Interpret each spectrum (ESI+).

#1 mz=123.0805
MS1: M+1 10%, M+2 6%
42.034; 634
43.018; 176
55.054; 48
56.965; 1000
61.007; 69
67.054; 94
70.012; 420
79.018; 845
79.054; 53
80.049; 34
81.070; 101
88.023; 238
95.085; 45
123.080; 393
The ion is C8H11O+. Possibly formed in the source. Much of the strong signal is not assigned to this ion. Elutes at 530 s. Collision energy 35.

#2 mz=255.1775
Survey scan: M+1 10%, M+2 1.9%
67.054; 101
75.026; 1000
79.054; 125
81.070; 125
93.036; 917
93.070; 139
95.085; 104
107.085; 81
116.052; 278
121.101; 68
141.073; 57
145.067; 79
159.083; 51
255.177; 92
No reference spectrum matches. Ranked ion formulas (unconfirmed): C15H27OS+ (92% of fragment height). Assuming C15H27OS+: fragments: 159.083 C8H15OS+, 145.067 C7H13OS+, 141.073 C8H13S+, 121.101 C9H13+, 107.085 C8H11+, 95.085 C7H11+, 93.070 C7H9+, 93.036 C3H9OS+, 81.070 C6H9+, 79.054 C6H7+, 75.026 C3H7S+, 67.054 C5H7+. Elutes at 530 s. Collision energy 35.

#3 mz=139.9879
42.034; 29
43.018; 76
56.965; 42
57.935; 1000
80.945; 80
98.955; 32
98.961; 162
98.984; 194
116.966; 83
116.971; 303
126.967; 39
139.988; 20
Reads as inorganic or metal-containing ion. Elutes at 530 s. Collision energy 35.

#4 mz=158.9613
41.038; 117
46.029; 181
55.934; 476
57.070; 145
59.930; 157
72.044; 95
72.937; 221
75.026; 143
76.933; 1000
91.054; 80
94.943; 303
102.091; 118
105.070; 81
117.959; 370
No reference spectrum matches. No formula scored well. Elutes at 530 s. Collision energy 35.

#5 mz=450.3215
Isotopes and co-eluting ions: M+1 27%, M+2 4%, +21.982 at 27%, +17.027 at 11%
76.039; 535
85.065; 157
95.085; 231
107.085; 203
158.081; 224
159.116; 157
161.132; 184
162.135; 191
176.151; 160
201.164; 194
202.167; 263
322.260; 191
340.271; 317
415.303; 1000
The ion is C26H44NO5+. Class: Steroids and steroid derivatives. Elutes at 531 s. Collision energy 35.
Peak assignments: 76.039: C2H6NO2+ | 85.065: C5H9O+ | 95.085: C7H11+ | 107.085: C8H11+ | 158.081: C7H12NO3+ | 159.116: C12H15+ | 161.132: C12H17+ | 201.164: C15H21+

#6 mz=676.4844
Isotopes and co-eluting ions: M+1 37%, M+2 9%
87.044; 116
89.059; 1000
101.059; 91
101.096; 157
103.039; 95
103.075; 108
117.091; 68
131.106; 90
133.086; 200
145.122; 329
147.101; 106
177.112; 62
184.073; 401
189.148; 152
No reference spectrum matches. No formula scored well. By mass alone: 147.101 C7H15O3+, 145.122 C8H17O2+, 133.086 C6H13O3+, 131.106 C7H15O2+, 117.091 C6H13O2+, 103.075 C5H11O2+, 103.039 C4H7O3+, 101.096 C6H13O+, 101.059 C5H9O2+, 89.059 C4H9O2+, 87.044 C4H7O2+. Elutes at 533 s. Collision energy 35.

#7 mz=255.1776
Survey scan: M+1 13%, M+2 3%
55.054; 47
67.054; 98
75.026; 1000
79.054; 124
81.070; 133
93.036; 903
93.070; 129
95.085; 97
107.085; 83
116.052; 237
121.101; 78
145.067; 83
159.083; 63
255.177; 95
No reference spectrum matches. Ranked ion formulas (unconfirmed): C15H27OS+ (93% of fragment height). Assuming C15H27OS+: fragments: 159.083 C8H15OS+, 145.067 C7H13OS+, 121.101 C9H13+, 107.085 C8H11+, 95.085 C7H11+, 93.070 C7H9+, 93.036 C3H9OS+, 81.070 C6H9+, 79.054 C6H7+, 75.026 C3H7S+, 67.054 C5H7+, 55.054 C4H7+. Elutes at 533 s. Collision energy 35.

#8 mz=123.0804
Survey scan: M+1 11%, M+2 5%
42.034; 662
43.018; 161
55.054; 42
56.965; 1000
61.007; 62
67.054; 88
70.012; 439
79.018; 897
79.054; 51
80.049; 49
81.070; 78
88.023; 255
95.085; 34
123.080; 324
The ion is C8H11O+. Possibly formed in the source. Much of the strong signal is not assigned to this ion. Elutes at 533 s. Collision energy 35.

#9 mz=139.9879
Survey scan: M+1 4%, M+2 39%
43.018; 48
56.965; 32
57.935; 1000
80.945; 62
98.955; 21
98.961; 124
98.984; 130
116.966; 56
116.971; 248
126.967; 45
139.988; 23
Reads as inorganic or metal-containing ion. Elutes at 534 s. Collision energy 35.

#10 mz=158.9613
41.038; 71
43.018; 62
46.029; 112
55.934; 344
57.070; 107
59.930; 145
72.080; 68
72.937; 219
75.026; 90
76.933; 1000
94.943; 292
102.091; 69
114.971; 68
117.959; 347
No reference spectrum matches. No formula scored well. Elutes at 534 s. Collision energy 35.

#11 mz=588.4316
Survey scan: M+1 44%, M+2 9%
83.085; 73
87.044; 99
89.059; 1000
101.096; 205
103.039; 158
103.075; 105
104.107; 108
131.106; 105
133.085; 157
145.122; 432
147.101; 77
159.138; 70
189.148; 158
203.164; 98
[M+NH4]+ of C28H58O11; best candidate, uncertain: CCCCOCCOCCOCCOCCOCCOCCOCCOCCOCCOCCOCCCC. Class: Organooxygen compounds. Elutes at 534 s. Collision energy 35.
Peak assignments: 83.085: C6H11+ | 87.044: C4H7O2+ | 89.059: C4H9O2+ | 101.096: C6H13O+ | 103.039: C4H7O3+ | 103.075: C5H11O2+ | 131.106: C7H15O2+ | 133.085: C6H13O3+ | 145.122: C8H17O2+ | 147.101: C7H15O3+ | 159.138: C9H19O2+ | 189.148: C10H21O3+ | 203.164: C11H23O3+
Possible structures for C28H58O11 [M+NH4]+ (probability): CCCCOCCOCCOCCOCCOCCOCCOCCOCCOCCOCCOCCCC, p=0.64 | not listed, p=0.36

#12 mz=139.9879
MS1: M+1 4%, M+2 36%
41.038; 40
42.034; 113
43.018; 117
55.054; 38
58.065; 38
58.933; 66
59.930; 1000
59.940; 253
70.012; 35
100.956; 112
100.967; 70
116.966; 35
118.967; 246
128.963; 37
Reads as inorganic or metal-containing ion. Elutes at 534 s. Collision energy 35.

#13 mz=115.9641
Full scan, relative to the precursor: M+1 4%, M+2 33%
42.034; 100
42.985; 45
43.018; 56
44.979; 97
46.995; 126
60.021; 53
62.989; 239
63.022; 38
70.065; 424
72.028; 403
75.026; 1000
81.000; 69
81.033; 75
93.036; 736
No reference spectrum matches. No formula scored well. Elutes at 534 s. Collision energy 35.

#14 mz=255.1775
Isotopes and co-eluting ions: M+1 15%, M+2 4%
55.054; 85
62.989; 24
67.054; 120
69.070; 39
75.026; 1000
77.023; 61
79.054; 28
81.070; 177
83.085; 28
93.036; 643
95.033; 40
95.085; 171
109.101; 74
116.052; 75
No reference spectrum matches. Ranked ion formulas (unconfirmed): C15H27OS+ (88% of fragment height). Assuming C15H27OS+: fragments: 109.101 C8H13+, 95.085 C7H11+, 93.036 C3H9OS+, 81.070 C6H9+, 75.026 C3H7S+, 67.054 C5H7+, 55.054 C4H7+. Elutes at 535 s. Collision energy 35.

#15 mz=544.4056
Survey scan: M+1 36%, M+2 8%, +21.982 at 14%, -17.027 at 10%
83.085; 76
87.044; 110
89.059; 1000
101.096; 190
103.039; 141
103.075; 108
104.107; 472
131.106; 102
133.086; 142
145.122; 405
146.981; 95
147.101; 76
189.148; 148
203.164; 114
Best ion formula, uncertain: C26H58NO10+. Elutes at 535 s. Collision energy 35.
Peak assignments: 83.085: C6H11+ | 87.044: C4H7O2+ | 89.059: C4H9O2+ | 101.096: C6H13O+ | 103.039: C4H7O3+ | 103.075: C5H11O2+ | 131.106: C7H15O2+ | 133.086: C6H13O3+ | 145.122: C8H17O2+ | 147.101: C7H15O3+ | 189.148: C10H21O3+ | 203.164: C11H23O3+

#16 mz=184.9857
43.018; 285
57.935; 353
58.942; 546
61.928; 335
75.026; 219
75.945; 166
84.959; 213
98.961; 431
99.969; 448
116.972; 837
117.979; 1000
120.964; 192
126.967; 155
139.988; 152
Reads as inorganic or metal-containing ion. Elutes at 535 s. Collision energy 35.

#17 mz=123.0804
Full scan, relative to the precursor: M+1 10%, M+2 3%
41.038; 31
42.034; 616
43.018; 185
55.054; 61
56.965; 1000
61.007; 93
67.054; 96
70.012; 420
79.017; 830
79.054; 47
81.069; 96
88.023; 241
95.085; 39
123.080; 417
Likely formula C8H10O ([M+H]+, ion C8H11O+). Much of the strong signal is not assigned to this ion. Elutes at 537 s. Collision energy 35.

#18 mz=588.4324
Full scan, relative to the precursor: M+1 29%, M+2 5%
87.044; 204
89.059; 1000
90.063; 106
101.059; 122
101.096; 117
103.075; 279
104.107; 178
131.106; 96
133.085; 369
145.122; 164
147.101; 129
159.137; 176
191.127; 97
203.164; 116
Likely formula C28H58O11 ([M+NH4]+, ion C28H62NO11+). Class: Organooxygen compounds. A better scan would help confirm this. Elutes at 537 s. Collision energy 35.
Peak assignments: 87.044: C4H7O2+ | 89.059: C4H9O2+ | 101.059: C5H9O2+ | 101.096: C6H13O+ | 103.075: C5H11O2+ | 131.106: C7H15O2+ | 133.085: C6H13O3+ | 145.122: C8H17O2+ | 147.101: C7H15O3+ | 159.137: C9H19O2+ | 191.127: C9H19O4+ | 203.164: C11H23O3+
Possible structures for C28H58O11 [M+NH4]+ (probability): CCC(C)COCCOCCOCCOCCOCCOCCOCCOCCOCCOCCOC(C)C, p=0.08 | CCCCOCCOCCOCCOCCOCCOCCOCCOCCOCCOCCOCCCC, p=0.04 | not listed, p=0.88

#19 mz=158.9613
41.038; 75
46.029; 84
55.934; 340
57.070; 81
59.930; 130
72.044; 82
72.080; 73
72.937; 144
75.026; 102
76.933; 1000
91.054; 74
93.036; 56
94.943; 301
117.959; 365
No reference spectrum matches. No formula scored well. Elutes at 537 s. Collision energy 35.

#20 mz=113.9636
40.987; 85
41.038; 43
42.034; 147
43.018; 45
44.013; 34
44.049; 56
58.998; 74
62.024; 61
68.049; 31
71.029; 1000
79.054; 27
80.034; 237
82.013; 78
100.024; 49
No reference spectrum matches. No formula scored well. Elutes at 537 s. Collision energy 35.

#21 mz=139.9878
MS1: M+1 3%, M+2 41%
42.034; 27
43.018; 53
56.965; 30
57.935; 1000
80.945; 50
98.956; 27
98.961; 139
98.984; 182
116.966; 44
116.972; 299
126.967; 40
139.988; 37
Reads as inorganic or metal-containing ion. Elutes at 538 s. Collision energy 35.

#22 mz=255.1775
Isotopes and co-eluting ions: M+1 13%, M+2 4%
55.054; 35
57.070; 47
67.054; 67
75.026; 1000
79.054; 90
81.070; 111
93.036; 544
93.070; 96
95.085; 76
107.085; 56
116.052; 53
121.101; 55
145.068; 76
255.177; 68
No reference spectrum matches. Ranked ion formulas (unconfirmed): C15H27OS+ (96% of fragment height). Assuming C15H27OS+: fragment formulas: 145.068 C7H13OS+, 121.101 C9H13+, 107.085 C8H11+, 95.085 C7H11+, 93.070 C7H9+, 93.036 C3H9OS+, 81.070 C6H9+, 79.054 C6H7+, 75.026 C3H7S+, 67.054 C5H7+, 57.070 C4H9+. Elutes at 538 s. Collision energy 35.

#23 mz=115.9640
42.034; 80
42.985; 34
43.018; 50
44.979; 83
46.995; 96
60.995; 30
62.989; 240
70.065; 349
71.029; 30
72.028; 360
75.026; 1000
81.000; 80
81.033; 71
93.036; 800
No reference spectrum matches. No formula scored well. Elutes at 538 s. Collision energy 35.

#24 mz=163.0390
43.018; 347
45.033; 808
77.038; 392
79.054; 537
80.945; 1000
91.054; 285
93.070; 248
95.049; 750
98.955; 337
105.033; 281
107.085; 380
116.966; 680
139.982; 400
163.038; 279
Best ion formula, uncertain: C9H7O3+. Elutes at 539 s. Collision energy 35.

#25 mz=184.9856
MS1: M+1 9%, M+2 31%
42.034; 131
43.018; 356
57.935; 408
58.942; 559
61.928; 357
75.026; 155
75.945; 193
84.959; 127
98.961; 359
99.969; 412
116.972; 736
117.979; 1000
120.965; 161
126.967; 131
Reads as inorganic or metal-containing ion. Elutes at 539 s. Collision energy 35.

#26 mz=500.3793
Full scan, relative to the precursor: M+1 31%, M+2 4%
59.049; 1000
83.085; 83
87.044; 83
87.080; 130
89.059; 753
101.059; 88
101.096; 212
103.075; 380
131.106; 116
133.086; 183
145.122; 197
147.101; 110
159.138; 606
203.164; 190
[M+NH4]+ of C24H50O9; a weak lead is CCCCOCCOCCOCCOCCOCCOCCOCCOCCOCCCC or something close to it. Class: Organooxygen compounds. Elutes at 539 s. Collision energy 35.
Peak assignments: 59.049: C3H7O+ | 83.085: C6H11+ | 87.044: C4H7O2+ | 87.080: C5H11O+ | 89.059: C4H9O2+ | 101.059: C5H9O2+ | 101.096: C6H13O+ | 103.075: C5H11O2+ | 131.106: C7H15O2+ | 133.086: C6H13O3+ | 145.122: C8H17O2+ | 147.101: C7H15O3+ | 159.138: C9H19O2+ | 203.164: C11H23O3+
Possible structures for C24H50O9 [M+NH4]+ (probability): CCCCOCCOCCOCCOCCOCCOCCOCCOCCOCCCC, p=0.28 | CCCCOCCOCCOCC(C)OCC(C)OCC(C)OCC(C)OCCOCCO (in silico), p=0.03 | not listed, p=0.69

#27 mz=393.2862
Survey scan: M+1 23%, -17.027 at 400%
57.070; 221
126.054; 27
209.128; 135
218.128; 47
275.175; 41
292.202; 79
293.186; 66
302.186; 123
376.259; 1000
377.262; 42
[M+NH4]+ of C21H33N3O3; a weak lead is CC(C)(C)C(=O)Nc1cc(NC(=O)C(C)(C)C)cc(NC(=O)C(C)(C)C)c1 or something close to it. Class: Benzene and substituted derivatives. Elutes at 540 s. Collision energy 35.
Peak assignments: 57.070: C4H9+ | 209.128: C11H17N2O2+ | 218.128: C12H16N3O+ | 275.175: C16H23N2O2+ | 292.202: C16H26N3O2+ | 293.186: C16H25N2O3+ | 302.186: C19H26O3+• | 376.259: C21H34N3O3+
Possible structures for C21H33N3O3 [M+NH4]+ (probability): CC(C)(C)C(=O)Nc1cc(NC(=O)C(C)(C)C)cc(NC(=O)C(C)(C)C)c1, p=0.38 | not listed, p=0.62

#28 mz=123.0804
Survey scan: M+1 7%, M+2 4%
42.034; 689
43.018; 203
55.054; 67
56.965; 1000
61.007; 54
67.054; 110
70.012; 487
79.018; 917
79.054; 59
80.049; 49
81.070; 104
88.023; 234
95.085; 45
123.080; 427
The ion is C8H11O+. Possibly formed in the source. Much of the strong signal is not assigned to this ion. Elutes at 540 s. Collision energy 35.

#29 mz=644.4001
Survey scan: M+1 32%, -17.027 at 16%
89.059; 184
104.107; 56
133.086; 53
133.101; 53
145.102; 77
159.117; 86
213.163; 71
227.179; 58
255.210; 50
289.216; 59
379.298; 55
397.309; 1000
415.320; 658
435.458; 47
Likely formula C33H54O11 ([M+NH4]+, ion C33H58NO11+). Much of the strong signal is not assigned to this ion. Elutes at 540 s. Collision energy 35.

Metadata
Species: Homo sapiens
Mass spectrometer: Thermo Orbitrap Fusion Lumos Tribrid
Sample metadata: material: bone marrow serum; clinical group: leukemia, long-term responder to CD19 CAR T therapy; time: day 28 after CAR T infusion; method: reversed-phase positive; treatment: CD19 CAR T cell therapy; outcome: Long-term responders
Dataset: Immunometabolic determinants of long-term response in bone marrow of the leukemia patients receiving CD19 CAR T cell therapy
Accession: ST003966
